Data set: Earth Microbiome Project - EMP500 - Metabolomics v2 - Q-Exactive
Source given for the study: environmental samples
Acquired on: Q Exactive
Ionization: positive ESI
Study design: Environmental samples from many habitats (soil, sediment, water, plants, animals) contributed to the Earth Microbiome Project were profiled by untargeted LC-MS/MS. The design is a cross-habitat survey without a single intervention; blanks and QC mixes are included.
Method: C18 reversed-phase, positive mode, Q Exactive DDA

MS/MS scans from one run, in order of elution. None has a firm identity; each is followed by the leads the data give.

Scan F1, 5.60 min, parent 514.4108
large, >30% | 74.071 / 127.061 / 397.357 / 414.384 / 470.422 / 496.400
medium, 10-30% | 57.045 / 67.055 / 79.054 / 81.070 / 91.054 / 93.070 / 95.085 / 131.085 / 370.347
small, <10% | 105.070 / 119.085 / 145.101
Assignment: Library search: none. Tentative formulas, best first: C30H52N5O2+, score 0.86. The first would be C30H51N5O2 as [M+H]+. Assuming C30H52N5O2+: assigned ions: 496.400 C30H50N5O+, 470.422 C29H52N5+, 414.384 C27H48N3+, 397.357 C27H45N2+, 370.347 C26H44N+, 145.101 C11H13+, 131.085 C10H11+, 127.061 C4H7N4O+, 119.085 C9H11+, 105.070 C8H9+, 95.085 C7H11+, 93.070 C7H9+, 91.054 C7H7+, 81.070 C6H9+, 79.054 C6H7+, 67.055 C5H7+, 57.045 C2H5N2+. Neutral losses: H2O to 496.400, CO2 to 470.422.

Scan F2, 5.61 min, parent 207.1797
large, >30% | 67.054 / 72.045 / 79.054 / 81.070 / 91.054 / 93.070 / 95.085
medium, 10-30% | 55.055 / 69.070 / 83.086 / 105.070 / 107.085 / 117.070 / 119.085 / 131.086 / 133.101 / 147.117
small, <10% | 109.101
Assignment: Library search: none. Formula: undetermined.

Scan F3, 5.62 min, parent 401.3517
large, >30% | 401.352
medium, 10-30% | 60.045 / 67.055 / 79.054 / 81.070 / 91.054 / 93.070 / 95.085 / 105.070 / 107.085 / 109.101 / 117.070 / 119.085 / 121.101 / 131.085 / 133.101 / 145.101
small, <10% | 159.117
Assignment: Ion C26H45N2O+, likely [M+H]+ of C26H44N2O; structure open. Confidence 0.73.
Peaks:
401.352 = C26H45N2O+ precursor
159.117 = C12H15+
145.101 = C11H13+
133.101 = C10H13+
131.085 = C10H11+
119.085 = C9H11+
117.070 = C9H9+
109.101 = C8H13+
107.085 = C8H11+
105.070 = C8H9+
95.085 = C7H11+
93.070 = C7H9+
91.054 = C7H7+
81.070 = C6H9+
79.054 = C6H7+
67.055 = C5H7+
60.045 = C2H6NO+
